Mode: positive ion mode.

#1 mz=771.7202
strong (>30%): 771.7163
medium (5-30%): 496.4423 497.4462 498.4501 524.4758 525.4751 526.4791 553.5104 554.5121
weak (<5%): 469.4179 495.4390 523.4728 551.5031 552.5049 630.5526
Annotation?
Ion formula probably C46H95N2O6+. This ion alone may not settle the call. Elutes at 603 s.
Peak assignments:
- m/z 498.4501 C30H60NO4+
- m/z 554.5121 C34H68NO4+
- m/z 771.7163 precursor

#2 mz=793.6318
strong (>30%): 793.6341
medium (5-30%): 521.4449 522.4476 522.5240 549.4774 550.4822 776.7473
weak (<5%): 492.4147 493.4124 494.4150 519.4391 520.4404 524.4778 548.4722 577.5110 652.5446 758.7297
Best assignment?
Ion formula C49H86NaO6+; adduct and structure open. This ion alone may not settle the call. Elutes at 573 s.

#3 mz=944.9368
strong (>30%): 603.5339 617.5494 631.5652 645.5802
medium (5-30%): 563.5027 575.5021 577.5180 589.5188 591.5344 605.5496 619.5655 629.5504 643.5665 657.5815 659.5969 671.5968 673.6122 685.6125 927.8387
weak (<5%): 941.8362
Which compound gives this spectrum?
Ion formula probably C62H122NO4+. Some main peaks are unassigned, so the spectrum may be mixed. Elutes at 655 s.

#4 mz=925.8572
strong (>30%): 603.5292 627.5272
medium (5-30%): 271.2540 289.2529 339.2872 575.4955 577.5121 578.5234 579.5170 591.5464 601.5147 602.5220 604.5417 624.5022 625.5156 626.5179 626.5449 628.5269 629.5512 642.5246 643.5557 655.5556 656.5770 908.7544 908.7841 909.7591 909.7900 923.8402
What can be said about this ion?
Ion formula probably C61H113O5+. Elutes at 642 s.

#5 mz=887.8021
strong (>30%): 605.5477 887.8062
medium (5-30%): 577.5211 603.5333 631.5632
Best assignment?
C57H107O6+; most likely C57H106O6 as [M+H]+. No structure assigned. Likely class: Glycerolipids. This scan alone may not settle the call. Elutes at 649 s.
Peak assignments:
- m/z 577.5211 C37H69O4+
- m/z 603.5333 C39H71O4+
- m/z 605.5477 C39H73O4+
- m/z 631.5632 C41H75O4+
- m/z 887.8062 precursor

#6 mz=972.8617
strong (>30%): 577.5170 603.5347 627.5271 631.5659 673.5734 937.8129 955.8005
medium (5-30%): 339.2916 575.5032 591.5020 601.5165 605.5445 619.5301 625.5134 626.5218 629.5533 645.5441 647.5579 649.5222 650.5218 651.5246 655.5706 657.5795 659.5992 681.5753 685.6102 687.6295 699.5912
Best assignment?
Ion formula probably C61H114NO7+. This scan alone may not settle the call. Elutes at 602 s.
Peak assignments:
- m/z 339.2916 C21H39O3+
- m/z 575.5032 C37H67O4+
- m/z 577.5170 C37H69O4+
- m/z 591.5020 C37H67O5+
- m/z 601.5165 C39H69O4+
- m/z 603.5347 C39H71O4+
- m/z 619.5301 C39H71O5+
- m/z 627.5271 C40H69NO4+•
- m/z 629.5533 C41H73O4+
- m/z 631.5659 C41H75O4+
- m/z 645.5441 C41H73O5+
- m/z 647.5579 C41H75O5+
- m/z 651.5246 C39H71O7+
- m/z 655.5706 C43H75O4+
- m/z 657.5795 C43H77O4+
- m/z 659.5992 C43H79O4+
- m/z 673.5734 C43H77O5+
- m/z 685.6102 C45H81O4+
- m/z 687.6295 C45H83O4+
- m/z 699.5912 C45H79O5+

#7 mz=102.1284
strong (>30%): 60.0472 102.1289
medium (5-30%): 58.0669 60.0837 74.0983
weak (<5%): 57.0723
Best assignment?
Ion formula probably C6H16N+. May be an in-source fragment. Elutes at 671 s.

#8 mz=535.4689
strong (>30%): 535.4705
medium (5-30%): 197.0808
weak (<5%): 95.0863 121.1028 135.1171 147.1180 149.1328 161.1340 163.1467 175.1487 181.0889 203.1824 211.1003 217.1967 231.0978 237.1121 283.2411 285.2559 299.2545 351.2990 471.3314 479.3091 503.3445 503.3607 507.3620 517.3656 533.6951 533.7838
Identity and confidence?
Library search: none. Formula: undetermined. Small ions: 147.1180 C11H15+, 95.0863 C7H11+. Elutes at 598 s.

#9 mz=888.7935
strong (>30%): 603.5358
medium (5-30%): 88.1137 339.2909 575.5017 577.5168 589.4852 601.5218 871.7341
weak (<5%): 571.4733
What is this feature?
Ion formula probably C56H106NO6+. Elutes at 591 s.
Peak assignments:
- m/z 339.2909 C21H39O3+
- m/z 575.5017 C37H67O4+
- m/z 577.5168 C37H69O4+
- m/z 589.4852 C37H65O5+
- m/z 601.5218 C39H69O4+
- m/z 603.5358 C39H71O4+

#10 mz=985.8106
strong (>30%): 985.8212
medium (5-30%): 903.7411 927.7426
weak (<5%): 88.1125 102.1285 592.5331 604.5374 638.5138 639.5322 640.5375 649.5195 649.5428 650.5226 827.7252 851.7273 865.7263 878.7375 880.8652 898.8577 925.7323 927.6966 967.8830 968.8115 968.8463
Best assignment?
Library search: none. Formula: undetermined. Small ions: 102.1285 C6H16N+, 88.1125 C5H14N+. Elutes at 615 s.

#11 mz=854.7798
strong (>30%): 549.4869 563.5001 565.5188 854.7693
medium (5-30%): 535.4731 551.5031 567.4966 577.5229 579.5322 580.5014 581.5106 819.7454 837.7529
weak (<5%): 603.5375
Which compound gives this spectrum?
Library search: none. Formula: undetermined. Mass differences fit NH3 to 837.7529, H2O + NH3 to 819.7454. Elutes at 573 s.

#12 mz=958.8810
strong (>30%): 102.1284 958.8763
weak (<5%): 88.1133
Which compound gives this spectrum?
Ion formula probably C61H116NO6+. Elutes at 625 s.

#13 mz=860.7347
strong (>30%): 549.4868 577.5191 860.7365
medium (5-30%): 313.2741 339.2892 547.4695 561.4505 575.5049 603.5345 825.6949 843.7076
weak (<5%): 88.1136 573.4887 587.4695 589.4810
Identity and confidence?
Ion formula probably C53H98NO7+. Elutes at 581 s.
Peak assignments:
- m/z 313.2741 C19H37O3+
- m/z 339.2892 C21H39O3+
- m/z 547.4695 C35H63O4+
- m/z 549.4868 C35H65O4+
- m/z 561.4505 C35H61O5+
- m/z 573.4887 C37H65O4+
- m/z 575.5049 C37H67O4+
- m/z 577.5191 C37H69O4+
- m/z 587.4695 C37H63O5+
- m/z 589.4810 C37H65O5+
- m/z 603.5345 C39H71O4+
- m/z 825.6949 C53H93O6+
- m/z 843.7076 C53H95O7+
- m/z 860.7365 precursor

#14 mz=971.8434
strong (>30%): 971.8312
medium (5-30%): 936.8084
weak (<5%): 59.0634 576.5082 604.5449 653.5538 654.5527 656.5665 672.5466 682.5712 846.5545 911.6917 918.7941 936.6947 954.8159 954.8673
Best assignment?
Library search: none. Formula: undetermined. Mass differences fit NH3 to 954.8159, H2O + NH3 to 936.8084. Elutes at 571 s.

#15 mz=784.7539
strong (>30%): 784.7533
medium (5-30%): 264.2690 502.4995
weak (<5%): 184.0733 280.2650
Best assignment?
Ion formula probably C52H98NO3+. This ion alone may not settle the call. Elutes at 578 s.
Peak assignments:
- m/z 264.2690 C18H34N+
- m/z 280.2650 C18H34NO+
- m/z 502.4995 C34H64NO+
- m/z 784.7533 precursor

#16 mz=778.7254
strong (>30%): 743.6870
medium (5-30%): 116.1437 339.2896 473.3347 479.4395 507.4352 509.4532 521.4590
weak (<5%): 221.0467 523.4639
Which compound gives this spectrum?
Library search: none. Formula: undetermined. Mass differences fit H2O + NH3 to 743.6870. Small ions: 116.1437 C7H18N+. Elutes at 598 s.

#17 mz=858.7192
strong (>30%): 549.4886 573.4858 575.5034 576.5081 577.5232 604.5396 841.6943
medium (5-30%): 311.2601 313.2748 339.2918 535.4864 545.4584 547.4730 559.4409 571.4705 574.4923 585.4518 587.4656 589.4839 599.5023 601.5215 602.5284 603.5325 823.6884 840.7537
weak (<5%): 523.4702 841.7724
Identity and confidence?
Ion formula probably C53H96NO7+. Likely class: Glycerolipids. Elutes at 570 s.
Peak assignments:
- m/z 311.2601 C19H35O3+
- m/z 313.2748 C19H37O3+
- m/z 523.4702 C33H63O4+
- m/z 535.4864 C38H63O+
- m/z 545.4584 C35H61O4+
- m/z 547.4730 C35H63O4+
- m/z 549.4886 C35H65O4+
- m/z 571.4705 C37H63O4+
- m/z 573.4858 C37H65O4+
- m/z 575.5034 C37H67O4+
- m/z 576.5081 C37H68O4+•
- m/z 585.4518 C37H61O5+
- m/z 587.4656 C37H63O5+
- m/z 589.4839 C37H65O5+
- m/z 599.5023 C39H67O4+
- m/z 601.5215 C39H69O4+
- m/z 602.5284 C39H70O4+•
- m/z 603.5325 C39H71O4+
- m/z 604.5396 C39H72O4+•
- m/z 841.6943 C53H93O7+

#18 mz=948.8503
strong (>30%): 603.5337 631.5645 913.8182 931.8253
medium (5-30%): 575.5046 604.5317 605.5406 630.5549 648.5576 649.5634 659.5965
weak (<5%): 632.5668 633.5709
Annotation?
Ion formula probably C59H112NO7+. The selected precursor is its M+2 isotope peak. Elutes at 586 s.

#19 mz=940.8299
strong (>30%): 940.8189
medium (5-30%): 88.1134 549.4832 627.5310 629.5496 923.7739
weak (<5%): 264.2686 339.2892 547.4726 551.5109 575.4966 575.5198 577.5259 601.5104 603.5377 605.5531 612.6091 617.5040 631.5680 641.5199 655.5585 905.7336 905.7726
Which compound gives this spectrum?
Ion formula C60H110NO6+; adduct and structure open. Likely class: Glycerolipids. Elutes at 605 s.
Peak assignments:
- m/z 264.2686 C18H34N+
- m/z 339.2892 C21H39O3+
- m/z 547.4726 C35H63O4+
- m/z 577.5259 C40H67NO+•
- m/z 603.5377 C39H71O4+
- m/z 605.5531 C39H73O4+
- m/z 612.6091 C42H78NO+
- m/z 627.5310 C41H71O4+
- m/z 629.5496 C41H73O4+
- m/z 631.5680 C41H75O4+

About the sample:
Organism or sample type: Homo sapiens
Medium: delipidated serum DMEM
Material: HuH-7_Lok liver cell line cells
Strain: HuH-7_Lok
Dose: 200 µM oleate for 24 h
Treatment: BSA-oleate
Genotype: non-targeting shRNA control
Title: Metabolomics Workbench ST000679 - GNPS - Functional genomics study on Non Alcoholic fatty liver disease (NAFLD) - part II
Tags: Metabolomics Workbench, ST000679, MS analysis
